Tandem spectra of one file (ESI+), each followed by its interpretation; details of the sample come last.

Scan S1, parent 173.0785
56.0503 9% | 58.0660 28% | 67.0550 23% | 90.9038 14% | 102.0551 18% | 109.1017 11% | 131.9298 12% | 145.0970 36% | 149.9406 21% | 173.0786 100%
The ion is C6H14NaO4+. This ion alone may not settle the call. Some main peaks are unassigned, so the spectrum may be mixed. Retention 174 s.

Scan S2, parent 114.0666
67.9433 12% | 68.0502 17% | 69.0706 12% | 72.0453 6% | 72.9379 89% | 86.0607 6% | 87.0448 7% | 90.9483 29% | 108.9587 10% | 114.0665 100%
Ion formula probably C4H8N3O+. Retention 193 s.

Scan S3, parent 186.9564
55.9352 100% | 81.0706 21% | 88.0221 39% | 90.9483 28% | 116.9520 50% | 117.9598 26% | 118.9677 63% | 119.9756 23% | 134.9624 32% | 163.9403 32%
Reads as inorganic or metal-containing ion. Retention 177 s.

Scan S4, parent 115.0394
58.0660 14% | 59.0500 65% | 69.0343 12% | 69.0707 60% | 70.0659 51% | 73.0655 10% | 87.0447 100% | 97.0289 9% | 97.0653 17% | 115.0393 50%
Mass differences fit CO to 87.0447, CH2O2 to 69.0343. By mass alone: 97.0289 C5H5O2+, 87.0447 C4H7O2+, 69.0343 C4H5O+, 59.0500 C3H7O+. Retention 188 s.

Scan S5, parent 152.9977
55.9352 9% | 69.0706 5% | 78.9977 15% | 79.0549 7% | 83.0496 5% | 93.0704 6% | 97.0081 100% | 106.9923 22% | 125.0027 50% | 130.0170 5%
Reads as metal adduct ion. Retention 188 s.

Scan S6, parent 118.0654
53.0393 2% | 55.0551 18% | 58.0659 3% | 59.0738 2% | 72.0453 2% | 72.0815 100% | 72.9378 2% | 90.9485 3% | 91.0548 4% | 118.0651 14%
Ion formula probably C8H8N+. Some main peaks are unassigned, so the spectrum may be mixed. Retention 215 s.

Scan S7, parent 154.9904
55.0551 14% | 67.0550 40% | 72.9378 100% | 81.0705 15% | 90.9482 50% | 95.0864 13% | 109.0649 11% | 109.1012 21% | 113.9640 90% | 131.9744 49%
Likely iron adduct ion: FeC4H7N2O+. Retention 173 s.

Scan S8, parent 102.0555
56.0504 12% "C3H6N+ (CH2O2 lost)" | 56.0584 4% | 56.9656 31% | 57.0343 19% "C3H5O+ (CH3NO lost)" | 60.0453 8% "C2H6NO+ (C2H2O lost)" | 74.0607 12% "C3H8NO+ (CO lost)" | 84.0453 8% "C4H6NO+ (H2O lost)" | 85.0290 100% "C4H5O2+ (NH3 lost)" | 97.0081 5% | 102.0555 16% "precursor"
C4H8NO2+; most likely C4H7NO2 as [M+H]+. No structure assigned. Retention 184 s.
Possible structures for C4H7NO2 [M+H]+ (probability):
  Acetoacetamide, CC(=O)CC(N)=O (0.27)
  not listed (0.73)

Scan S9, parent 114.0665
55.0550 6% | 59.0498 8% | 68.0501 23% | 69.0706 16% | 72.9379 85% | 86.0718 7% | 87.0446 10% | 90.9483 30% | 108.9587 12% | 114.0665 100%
Ion formula probably C4H8N3O+. Retention 222 s.

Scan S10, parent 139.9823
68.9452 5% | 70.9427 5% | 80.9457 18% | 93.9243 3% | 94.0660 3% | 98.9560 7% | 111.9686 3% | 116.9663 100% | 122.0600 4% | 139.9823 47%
Reads as inorganic or metal-containing ion. Retention 188 s.

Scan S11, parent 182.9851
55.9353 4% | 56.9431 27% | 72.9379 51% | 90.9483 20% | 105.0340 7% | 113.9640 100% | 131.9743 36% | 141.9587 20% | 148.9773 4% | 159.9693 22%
Reads as inorganic or metal-containing ion. Retention 216 s.

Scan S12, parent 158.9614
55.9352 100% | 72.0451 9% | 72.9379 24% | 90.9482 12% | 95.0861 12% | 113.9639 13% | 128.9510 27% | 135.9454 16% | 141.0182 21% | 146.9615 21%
Likely iron adduct ion: FeC3H5NO3+. Retention 211 s.

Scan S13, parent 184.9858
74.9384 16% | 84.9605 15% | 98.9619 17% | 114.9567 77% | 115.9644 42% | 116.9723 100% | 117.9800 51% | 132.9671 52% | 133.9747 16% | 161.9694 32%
Reads as inorganic or metal-containing ion. Retention 184 s.

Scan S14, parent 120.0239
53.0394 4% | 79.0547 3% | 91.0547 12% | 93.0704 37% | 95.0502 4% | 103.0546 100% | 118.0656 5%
No confident match or formula. Retention 211 s.

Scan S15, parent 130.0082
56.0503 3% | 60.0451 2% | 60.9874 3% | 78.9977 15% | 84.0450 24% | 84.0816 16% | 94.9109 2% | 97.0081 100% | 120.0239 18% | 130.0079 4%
Likely aluminium adduct ion: AlC3H5NO3+. Retention 202 s.

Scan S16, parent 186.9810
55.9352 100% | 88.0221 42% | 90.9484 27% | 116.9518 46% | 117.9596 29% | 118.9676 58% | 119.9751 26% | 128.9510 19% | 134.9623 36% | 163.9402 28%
Reads as inorganic or metal-containing ion. Retention 210 s.

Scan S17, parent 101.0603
53.0394 3% | 55.0551 100% "C4H7+ (CH2O2 lost)" | 56.9657 6% | 57.0343 4% | 58.0659 3% | 59.0500 26% "C3H7O+ (C2H2O lost)" | 67.9901 3% | 83.0498 12% "C5H7O+ (H2O lost)" | 85.0290 15% "C4H5O2+ (CH4 lost)" | 101.0602 16% "precursor"
C5H9O2+; most likely C5H8O2 as [M+H]+. No structure assigned. Retention 182 s.
Possible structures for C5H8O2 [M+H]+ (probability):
  5-valerolactone, O=C1CCCCO1 (0.38)
  2(3H)-Furanone, dihydro-3-methyl-, (R)-, CC1CCOC1=O (0.07)
  Acetylacetone, CC(=O)CC(C)=O (0.06)
  CCC(=O)C(C)=O (0.06)
  Gamma-Valerolactone, CC1CCC(=O)O1 (0.05)
  not listed (0.38)

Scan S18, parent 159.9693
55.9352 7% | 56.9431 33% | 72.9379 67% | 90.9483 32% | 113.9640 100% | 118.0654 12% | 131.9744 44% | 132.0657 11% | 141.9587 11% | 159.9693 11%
Reads as inorganic or metal-containing ion. Retention 178 s.

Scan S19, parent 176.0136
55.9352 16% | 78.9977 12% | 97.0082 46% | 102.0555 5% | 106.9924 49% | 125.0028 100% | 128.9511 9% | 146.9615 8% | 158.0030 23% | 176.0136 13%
Mass differences fit H2O to 158.0030. Retention 200 s.

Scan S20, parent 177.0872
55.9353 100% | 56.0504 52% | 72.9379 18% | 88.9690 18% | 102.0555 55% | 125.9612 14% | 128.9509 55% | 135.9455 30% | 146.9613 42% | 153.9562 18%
The ion is C6H13N2O4+. Some main peaks are unassigned, so the spectrum may be mixed. Retention 187 s.

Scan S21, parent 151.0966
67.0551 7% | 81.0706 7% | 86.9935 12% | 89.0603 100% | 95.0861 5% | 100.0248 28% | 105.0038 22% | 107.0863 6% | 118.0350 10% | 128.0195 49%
[M+H]+ of C6H14O4, probably Triethylene glycol, OCCOCCOCCO. Some main peaks are unassigned, so the spectrum may be mixed. Retention 174 s.

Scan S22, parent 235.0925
56.0503 82% "C3H6N+ (C5H9NO6 lost)" | 57.0706 32% "C4H9+ (C4H6N2O6 lost)" | 60.0451 8% "C2H6NO+ (C6H9NO5 lost)" | 102.0555 100% "C4H8NO2+ (C4H7NO4 lost)" | 132.0657 22% "C5H10NO3+ (C3H5NO3 lost)" | 160.0603 16% "C6H10NO4+ (C2H5NO2 lost)" | 179.1067 9% | 189.0869 15% "C7H13N2O4+ (CH2O2 lost)" | 217.0825 10% "C8H13N2O5+ (H2O lost)" | 235.0927 23% "precursor"
[M+H]+ of C8H14N2O6; best candidate, uncertain: Ethylenediaminetriacetic acid, O=C(O)CNCCN(CC(=O)O)CC(=O)O. Retention 193 s.
Possible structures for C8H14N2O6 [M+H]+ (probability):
  Ethylenediaminetriacetic acid, O=C(O)CNCCN(CC(=O)O)CC(=O)O (0.67)
  not listed (0.33)

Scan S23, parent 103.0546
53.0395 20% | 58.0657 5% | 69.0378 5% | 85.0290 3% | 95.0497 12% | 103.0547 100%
The ion is C8H7+. This scan alone may not settle the call. Retention 216 s.

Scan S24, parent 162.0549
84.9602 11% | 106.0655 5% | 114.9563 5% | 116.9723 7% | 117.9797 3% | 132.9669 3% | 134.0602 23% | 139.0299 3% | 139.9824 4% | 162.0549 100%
The ion is C9H8NO2+. Retention 216 s.

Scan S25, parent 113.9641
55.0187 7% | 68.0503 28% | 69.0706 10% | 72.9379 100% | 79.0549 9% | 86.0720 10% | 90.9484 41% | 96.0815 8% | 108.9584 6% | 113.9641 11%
Likely iron adduct ion: FeC2H4NO+. Retention 170 s.

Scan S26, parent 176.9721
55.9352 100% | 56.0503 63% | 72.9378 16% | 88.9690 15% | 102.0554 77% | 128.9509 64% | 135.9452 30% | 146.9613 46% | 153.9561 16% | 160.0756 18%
Likely iron adduct ion: FeC3H7NO4+. This scan alone may not settle the call. Retention 174 s.

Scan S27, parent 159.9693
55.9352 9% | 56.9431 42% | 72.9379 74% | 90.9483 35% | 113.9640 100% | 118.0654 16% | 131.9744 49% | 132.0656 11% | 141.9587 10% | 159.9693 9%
Reads as inorganic or metal-containing ion. Retention 208 s.

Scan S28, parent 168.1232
69.0462 4% | 80.9457 6% | 89.0603 100% "C4H9O2+ (C2H9NO2 lost)" | 94.0656 5% | 105.9633 15% | 107.0706 6% "C4H11O3+ (C2H7NO lost)" | 116.9665 34% | 133.0859 6% "C6H13O3+ (H2O + NH3 lost)" | 139.9820 17% | 151.0966 41% "C6H15O4+ (NH3 lost)"
[M+NH4]+ of C6H14O4, probably Triethylene glycol, OCCOCCOCCO. Likely class: Organooxygen compounds. Retention 175 s.
Possible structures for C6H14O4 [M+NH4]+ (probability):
  Triethylene glycol, OCCOCCOCCO (0.81)
  not listed (0.19)

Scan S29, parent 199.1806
55.0551 13% "C4H7+ (C7H16N2O lost)" | 55.9353 20% | 69.0707 11% "C5H9+ (C6H14N2O lost)" | 74.0971 100% "C4H12N+ (C7H11NO lost)" | 100.0760 15% "C5H10NO+ (C6H13N lost)" | 125.0027 17% | 128.9509 16% | 146.9618 12% | 158.0031 10% | 199.1803 24% "precursor"
Ion formula probably C11H23N2O+. Retention 199 s.
Possible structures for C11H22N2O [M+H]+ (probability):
  3-cyclohexyl-1,1-diethylurea, CCN(CC)C(=O)NC1CCCCC1 (0.35)
  not listed (0.65)

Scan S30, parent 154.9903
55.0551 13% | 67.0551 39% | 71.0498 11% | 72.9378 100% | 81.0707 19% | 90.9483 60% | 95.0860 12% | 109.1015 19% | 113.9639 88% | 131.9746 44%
Likely iron adduct ion: FeC4H7N2O+. Retention 221 s.

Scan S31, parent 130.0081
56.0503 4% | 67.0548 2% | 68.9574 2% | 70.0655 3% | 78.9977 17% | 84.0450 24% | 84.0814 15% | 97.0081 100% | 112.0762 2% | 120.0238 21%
Likely aluminium adduct ion: AlC3H5NO3+. Retention 176 s.

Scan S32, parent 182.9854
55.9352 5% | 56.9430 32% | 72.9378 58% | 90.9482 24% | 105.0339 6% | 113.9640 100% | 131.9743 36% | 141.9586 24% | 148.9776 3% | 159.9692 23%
Reads as inorganic or metal-containing ion. Retention 174 s.

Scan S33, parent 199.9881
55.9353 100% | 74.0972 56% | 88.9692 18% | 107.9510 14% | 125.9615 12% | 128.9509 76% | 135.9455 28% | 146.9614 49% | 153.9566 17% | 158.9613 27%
Reads as inorganic or metal-containing ion. Retention 169 s.

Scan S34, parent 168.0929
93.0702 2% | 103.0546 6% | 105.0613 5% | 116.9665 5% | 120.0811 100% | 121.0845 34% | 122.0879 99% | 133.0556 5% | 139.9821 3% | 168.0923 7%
Mass differences fit CH2O2 to 122.0879. By mass alone: 103.0546 C8H7+. Retention 213 s.

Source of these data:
Sample origin: Mus musculus domesticus
Acquired on: Q Exactive
Material: serum
Title: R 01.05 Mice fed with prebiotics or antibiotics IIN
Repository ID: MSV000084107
